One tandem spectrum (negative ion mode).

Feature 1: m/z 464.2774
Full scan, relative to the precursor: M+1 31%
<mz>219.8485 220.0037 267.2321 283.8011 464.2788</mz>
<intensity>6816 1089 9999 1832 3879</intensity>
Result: Best ion formula, uncertain: C22H43NO7P-. Estimated probability 0.65. tR 260 s. CE 40.
Annotated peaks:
  m/z 464.2788 C22H43NO7P- (precursor)
  m/z 267.2321 C17H31O2- (C5H12NO5P lost)

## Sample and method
Organism: Edwardsiella tarda
Acquired on: Agilent 6470A
Material: Bacterial cells
Treatment: control (no arginine)
Time: 5 h
Strain: ATCC 15947
Medium: M9 minimal medium
This injection: chromatography: Normal phase; Agilent ZORBAX Eclipse Plus C18 (100 x 2.1 mm, 3.5 µm)
Data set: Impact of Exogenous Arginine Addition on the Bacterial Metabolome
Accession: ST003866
